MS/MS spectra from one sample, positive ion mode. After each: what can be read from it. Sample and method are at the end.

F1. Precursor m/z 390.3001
57.0703:3[C4H9+] 71.0858:4[C5H11+] 89.0597:4 133.0861:2 149.0235:38[C8H5O3+] 225.0725:2 390.3006:100[precursor]
Assignment: Ion formula probably C24H40NO3+. Class: Benzene and substituted derivatives. Estimated probability 0.52. Eluted at 3.6 min.

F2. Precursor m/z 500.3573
59.0496:19[C3H7O+] 104.0706:4[C4H10NO2+] 116.0707:13[C5H10NO2+] 117.0910:9[C6H13O2+] 134.0812:100[C5H12NO3+] 349.2739:29[C22H37O3+]
Assignment: Ion formula probably C27H50NO7+. Estimated probability 0.66. Eluted at 3.3 min.

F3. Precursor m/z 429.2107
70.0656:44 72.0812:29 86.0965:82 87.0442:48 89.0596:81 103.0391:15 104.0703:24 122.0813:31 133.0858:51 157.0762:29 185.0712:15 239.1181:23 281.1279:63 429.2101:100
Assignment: Low-mass fragments fit 157.0762 C10H9N2+, 133.0858 C6H13O3+, 122.0813 C4H12NO3+, 104.0703 C4H10NO2+, 103.0391 C4H7O3+, 89.0596 C4H9O2+, 87.0442 C4H7O2+, 86.0965 C5H12N+, 72.0812 C4H10N+, 70.0656 C4H8N+. Possible markers: 133.0858 (polyethylene glycol unit), 89.0596 (polyethylene glycol unit), 86.0965 (leucine or isoleucine immonium). No formula scored well. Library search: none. Eluted at 2.4 min.

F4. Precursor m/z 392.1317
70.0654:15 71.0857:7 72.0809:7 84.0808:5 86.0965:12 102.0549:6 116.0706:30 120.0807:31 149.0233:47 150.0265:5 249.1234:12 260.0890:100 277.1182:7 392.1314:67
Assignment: Losses from the precursor: C5H8O4 to 260.0890. Low-mass fragments fit 120.0807 C8H10N+, 116.0706 C5H10NO2+, 102.0549 C4H8NO2+, 86.0965 C5H12N+, 72.0809 C4H10N+, 71.0857 C5H11+, 70.0654 C4H8N+. Possible markers: 120.0807 (phenylalanine immonium). No formula scored well. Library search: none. Eluted at 1.6 min.

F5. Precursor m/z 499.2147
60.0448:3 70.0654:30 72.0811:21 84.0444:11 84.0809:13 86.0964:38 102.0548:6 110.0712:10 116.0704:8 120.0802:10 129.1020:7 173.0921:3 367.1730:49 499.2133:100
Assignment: Losses from the precursor: C5H8O4 to 367.1730. Low-mass fragments fit 173.0921 C7H13N2O3+, 129.1020 C6H13N2O+, 120.0802 C8H10N+, 116.0704 C5H10NO2+, 110.0712 C5H8N3+, 102.0548 C4H8NO2+, 86.0964 C5H12N+, 84.0809 C5H10N+, 84.0444 C4H6NO+, 72.0811 C4H10N+, 70.0654 C4H8N+, 60.0448 C2H6NO+. Possible markers: 120.0802 (phenylalanine immonium), 110.0712 (histidine immonium), 86.0964 (leucine or isoleucine immonium). No formula scored well. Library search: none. Eluted at 2.1 min.

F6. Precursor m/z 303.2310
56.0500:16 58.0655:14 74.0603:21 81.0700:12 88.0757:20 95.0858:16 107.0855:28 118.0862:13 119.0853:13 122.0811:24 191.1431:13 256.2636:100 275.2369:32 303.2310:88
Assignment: Ion formula probably C20H31O2+. Eluted at 3.7 min.

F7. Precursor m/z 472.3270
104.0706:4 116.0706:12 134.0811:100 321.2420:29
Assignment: Candidate ion formulas, none certain: C25H46NO7+ (score 0.54, explains 90%). If C25H46NO7+: fragments: 321.2420 C20H33O3+, 134.0811 C5H12NO3+, 116.0706 C5H10NO2+, 104.0706 C4H10NO2+. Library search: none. Eluted at 3.0 min.

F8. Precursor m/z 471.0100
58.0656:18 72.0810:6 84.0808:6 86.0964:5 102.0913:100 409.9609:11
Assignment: Low-mass fragments fit 102.0913 C5H12NO+, 86.0964 C5H12N+, 84.0808 C5H10N+, 72.0810 C4H10N+, 58.0656 C3H8N+. No formula scored well. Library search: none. Eluted at 1.6 min.

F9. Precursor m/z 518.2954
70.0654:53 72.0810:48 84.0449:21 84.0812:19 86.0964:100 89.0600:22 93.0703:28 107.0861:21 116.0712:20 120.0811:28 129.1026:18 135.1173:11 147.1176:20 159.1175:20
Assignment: Low-mass fragments fit 159.1175 C12H15+, 135.1173 C10H15+, 129.1026 C6H13N2O+, 120.0811 C8H10N+, 116.0712 C5H10NO2+, 107.0861 C8H11+, 93.0703 C7H9+, 89.0600 C4H9O2+, 86.0964 C5H12N+, 84.0812 C5H10N+, 84.0449 C4H6NO+, 72.0810 C4H10N+, 70.0654 C4H8N+. Possible markers: 120.0811 (phenylalanine immonium), 89.0600 (polyethylene glycol unit), 86.0964 (leucine or isoleucine immonium). No formula scored well. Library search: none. Eluted at 2.2 min.

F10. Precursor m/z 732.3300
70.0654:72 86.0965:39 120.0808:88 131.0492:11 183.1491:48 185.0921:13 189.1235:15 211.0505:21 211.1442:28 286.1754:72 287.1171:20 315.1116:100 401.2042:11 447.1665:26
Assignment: Low-mass fragments fit 120.0808 C8H10N+, 86.0965 C5H12N+, 70.0654 C4H8N+. Possible markers: 120.0808 (phenylalanine immonium), 86.0965 (leucine or isoleucine immonium), 70.0654 (proline immonium). No formula scored well. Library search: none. Eluted at 2.6 min.

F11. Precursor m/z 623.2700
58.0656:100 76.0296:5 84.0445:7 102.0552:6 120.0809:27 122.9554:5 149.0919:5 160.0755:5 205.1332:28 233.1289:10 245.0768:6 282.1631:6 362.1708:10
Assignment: Low-mass fragments fit 120.0809 C8H10N+, 102.0552 C4H8NO2+, 84.0445 C4H6NO+, 58.0656 C3H8N+. Possible markers: 120.0809 (phenylalanine immonium). No formula scored well. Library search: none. Eluted at 1.2 min.

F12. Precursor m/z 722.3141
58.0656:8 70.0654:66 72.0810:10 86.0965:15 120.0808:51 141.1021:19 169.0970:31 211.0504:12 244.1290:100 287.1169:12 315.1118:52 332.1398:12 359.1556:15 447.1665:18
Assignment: Low-mass fragments fit 169.0970 C8H13N2O2+, 141.1021 C7H13N2O+, 120.0808 C8H10N+, 86.0965 C5H12N+, 72.0810 C4H10N+, 70.0654 C4H8N+, 58.0656 C3H8N+. Possible markers: 120.0808 (phenylalanine immonium), 70.0654 (proline immonium). No formula scored well. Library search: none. Eluted at 2.2 min.

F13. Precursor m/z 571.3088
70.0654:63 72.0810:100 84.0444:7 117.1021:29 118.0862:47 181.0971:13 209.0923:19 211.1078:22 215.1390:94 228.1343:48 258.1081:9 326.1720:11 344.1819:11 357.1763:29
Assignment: Low-mass fragments fit 118.0862 C5H12NO2+, 117.1021 C5H13N2O+, 84.0444 C4H6NO+, 72.0810 C4H10N+, 70.0654 C4H8N+. Possible markers: 70.0654 (proline immonium). Candidate ion formulas, none certain: C25H43N6O9+ (score 0.12, explains 97%). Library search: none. Eluted at 1.5 min.

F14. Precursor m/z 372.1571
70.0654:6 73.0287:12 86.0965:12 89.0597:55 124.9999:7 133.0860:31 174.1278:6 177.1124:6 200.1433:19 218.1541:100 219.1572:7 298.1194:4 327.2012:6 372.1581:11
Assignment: Low-mass fragments fit 174.1278 C12H16N+, 133.0860 C6H13O3+, 89.0597 C4H9O2+, 86.0965 C5H12N+, 73.0287 C3H5O2+, 70.0654 C4H8N+. Possible markers: 133.0860 (polyethylene glycol unit), 89.0597 (polyethylene glycol unit). Candidate ion formulas, none certain: C17H27NO6P+ (score 0.27, explains 87%). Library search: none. Eluted at 2.0 min.

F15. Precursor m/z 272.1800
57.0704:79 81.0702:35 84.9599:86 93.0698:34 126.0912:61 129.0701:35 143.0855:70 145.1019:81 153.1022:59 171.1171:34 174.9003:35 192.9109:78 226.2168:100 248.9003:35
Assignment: Low-mass fragments fit 153.1022 C8H13N2O+, 126.0912 C7H12NO+, 93.0698 C7H9+, 81.0702 C6H9+, 57.0704 C4H9+. No formula scored well. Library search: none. Eluted at 3.0 min.

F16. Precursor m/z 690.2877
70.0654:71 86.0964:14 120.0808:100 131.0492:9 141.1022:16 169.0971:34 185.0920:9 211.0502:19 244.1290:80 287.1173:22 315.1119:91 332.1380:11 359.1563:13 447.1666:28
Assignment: Low-mass fragments fit 169.0971 C8H13N2O2+, 141.1022 C7H13N2O+, 120.0808 C8H10N+, 86.0964 C5H12N+, 70.0654 C4H8N+. Possible markers: 120.0808 (phenylalanine immonium), 70.0654 (proline immonium). No formula scored well. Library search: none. Eluted at 2.3 min.

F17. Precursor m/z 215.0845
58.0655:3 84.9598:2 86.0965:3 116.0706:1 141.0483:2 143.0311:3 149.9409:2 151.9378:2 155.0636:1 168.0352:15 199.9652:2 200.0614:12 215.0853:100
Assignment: Candidate ion formulas, none certain: C9H15N2O2S+ (score 0.75, explains 63%). If right, neutral C9H14N2O2S, [M+H]+. If C9H15N2O2S+: assigned ions: 155.0636 C7H11N2S+, 141.0483 C6H9N2S+, 116.0706 C5H10NO2+, 86.0965 C5H12N+, 58.0655 C3H8N+. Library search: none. Eluted at 1.0 min.

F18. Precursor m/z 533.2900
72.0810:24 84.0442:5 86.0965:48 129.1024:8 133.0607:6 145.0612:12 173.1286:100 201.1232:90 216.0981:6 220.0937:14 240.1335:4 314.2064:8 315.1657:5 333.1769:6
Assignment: Low-mass fragments fit 173.1286 C8H17N2O2+, 145.0612 C5H9N2O3+, 129.1024 C6H13N2O+, 86.0965 C5H12N+, 72.0810 C4H10N+. Possible markers: 86.0965 (leucine or isoleucine immonium). No formula scored well. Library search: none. Eluted at 1.4 min.

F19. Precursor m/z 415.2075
70.0653:28[C4H8N+] 72.0810:14[C4H10N+] 84.0809:8[C5H10N+] 86.0964:27[C5H12N+] 89.0597:85[C4H9O2+] 133.0859:46[C6H13O3+] 136.0756:54[C8H10NO+] 177.1120:13[C8H17O4+] 178.0862:100[C10H12NO2+] 179.0704:12[C10H11O3+] 196.0966:42[C10H14NO3+] 206.0812:33[C11H12NO3+] 215.1392:11[C10H19N2O3+] 238.1072:84[C12H16NO4+]
Assignment: Ion formula probably C19H31N2O8+. The call may need more than this one scan. Estimated probability 0.57. Eluted at 1.6 min.

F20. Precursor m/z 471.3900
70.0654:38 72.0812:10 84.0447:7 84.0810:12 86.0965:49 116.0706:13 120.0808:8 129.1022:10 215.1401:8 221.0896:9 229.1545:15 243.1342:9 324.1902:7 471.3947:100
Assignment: Low-mass fragments fit 129.1022 C6H13N2O+, 120.0808 C8H10N+, 116.0706 C5H10NO2+, 86.0965 C5H12N+, 84.0810 C5H10N+, 84.0447 C4H6NO+, 72.0812 C4H10N+, 70.0654 C4H8N+. Possible markers: 120.0808 (phenylalanine immonium), 86.0965 (leucine or isoleucine immonium), 84.0810 (lysine or pipecolate immonium). Candidate ion formulas, none certain: C25H51N4O4+ (score 0.26, explains 84%). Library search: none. Eluted at 2.2 min.

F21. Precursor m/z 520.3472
60.0448:53[C2H6NO+] 82.0653:31[C5H8N+] 85.0285:34[C4H5O2+] 86.0964:23[C5H12N+] 89.0596:54[C4H9O2+] 93.0699:27[C7H9+] 110.0604:25[C6H8NO+] 132.0657:27[C5H10NO3+] 133.0861:38[C6H13O3+] 255.2098:24[C19H27+] 272.2368:23[C19H30N+] 290.2474:64 308.2574:100[C19H34NO2+] 470.3110:42[C25H44NO7+]
Assignment: Ion C26H50NO9+, likely [M+H]+ of C26H49NO9; structure open. Estimated probability 0.73. Eluted at 2.8 min.

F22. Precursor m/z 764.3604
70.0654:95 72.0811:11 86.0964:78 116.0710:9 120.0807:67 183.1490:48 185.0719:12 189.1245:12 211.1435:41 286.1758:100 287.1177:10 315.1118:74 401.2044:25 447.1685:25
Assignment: Low-mass fragments fit 120.0807 C8H10N+, 116.0710 C5H10NO2+, 86.0964 C5H12N+, 72.0811 C4H10N+, 70.0654 C4H8N+. Possible markers: 120.0807 (phenylalanine immonium), 86.0964 (leucine or isoleucine immonium), 70.0654 (proline immonium). No formula scored well. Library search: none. Eluted at 2.6 min.

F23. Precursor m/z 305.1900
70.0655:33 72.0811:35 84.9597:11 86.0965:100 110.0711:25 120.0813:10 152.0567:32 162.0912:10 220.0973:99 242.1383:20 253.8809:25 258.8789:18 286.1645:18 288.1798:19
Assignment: Low-mass fragments fit 86.0965 C5H12N+, 72.0811 C4H10N+, 70.0655 C4H8N+. Possible markers: 86.0965 (leucine or isoleucine immonium), 70.0655 (proline immonium). No formula scored well. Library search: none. Eluted at 1.8 min.

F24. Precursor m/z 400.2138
67.0545:5[C5H7+] 73.0286:21[C3H5O2+] 81.0700:5[C6H9+] 89.0597:19 93.0700:8[C7H9+] 107.0853:4[C8H11+] 133.0858:9 140.0376:100[C3H10NO3S+]
Assignment: Ion formula probably C20H34NO5S+. Estimated probability 0.66. Eluted at 3.1 min.

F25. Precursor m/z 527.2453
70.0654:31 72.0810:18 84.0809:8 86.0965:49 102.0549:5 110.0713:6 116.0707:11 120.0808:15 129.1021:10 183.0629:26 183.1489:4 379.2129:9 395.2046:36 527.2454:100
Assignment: Losses from the precursor: C5H8O4 to 395.2046. Low-mass fragments fit 129.1021 C6H13N2O+, 120.0808 C8H10N+, 116.0707 C5H10NO2+, 110.0713 C5H8N3+, 102.0549 C4H8NO2+, 86.0965 C5H12N+, 84.0809 C5H10N+, 72.0810 C4H10N+, 70.0654 C4H8N+. Possible markers: 120.0808 (phenylalanine immonium), 86.0965 (leucine or isoleucine immonium), 84.0809 (lysine or pipecolate immonium). No formula scored well. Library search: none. Eluted at 2.2 min.

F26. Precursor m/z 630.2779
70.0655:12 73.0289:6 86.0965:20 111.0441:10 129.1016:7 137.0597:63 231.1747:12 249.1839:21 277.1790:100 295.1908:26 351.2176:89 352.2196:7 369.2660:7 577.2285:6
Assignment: Low-mass fragments fit 111.0441 C6H7O2+, 86.0965 C5H12N+, 73.0289 C3H5O2+, 70.0655 C4H8N+. Possible markers: 86.0965 (leucine or isoleucine immonium). No formula scored well. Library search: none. Eluted at 2.8 min.

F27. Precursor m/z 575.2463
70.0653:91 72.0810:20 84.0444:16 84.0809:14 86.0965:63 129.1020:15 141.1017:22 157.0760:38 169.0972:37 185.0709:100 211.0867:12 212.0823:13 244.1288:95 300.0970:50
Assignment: Low-mass fragments fit 169.0972 C8H13N2O2+, 157.0760 C10H9N2+, 86.0965 C5H12N+, 84.0809 C5H10N+, 84.0444 C4H6NO+, 72.0810 C4H10N+, 70.0653 C4H8N+. Possible markers: 86.0965 (leucine or isoleucine immonium), 84.0444 (glutamate or glutamine fragment), 70.0653 (proline immonium). No formula scored well. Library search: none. Eluted at 1.8 min.

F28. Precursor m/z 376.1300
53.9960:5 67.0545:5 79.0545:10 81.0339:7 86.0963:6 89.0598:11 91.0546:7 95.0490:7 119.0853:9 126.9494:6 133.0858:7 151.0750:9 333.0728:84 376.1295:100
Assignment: Low-mass fragments fit 133.0858 C6H13O3+, 119.0853 C9H11+, 95.0490 C6H7O+, 91.0546 C7H7+, 89.0598 C4H9O2+, 86.0963 C5H12N+, 81.0339 C5H5O+, 79.0545 C6H7+, 67.0545 C5H7+. No formula scored well. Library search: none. Eluted at 2.7 min.

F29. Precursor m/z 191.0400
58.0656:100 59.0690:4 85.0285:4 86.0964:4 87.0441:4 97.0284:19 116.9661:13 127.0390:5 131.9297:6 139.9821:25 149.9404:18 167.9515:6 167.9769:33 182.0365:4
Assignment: No formula scored well. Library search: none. Eluted at 1.4 min.

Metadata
Source given for the study: environmental samples
Acquired on: Q Exactive
Preparation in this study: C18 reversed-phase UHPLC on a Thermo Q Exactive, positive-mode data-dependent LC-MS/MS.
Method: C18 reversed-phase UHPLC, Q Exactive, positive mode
Study: EMP 500 Metabolomics
Repository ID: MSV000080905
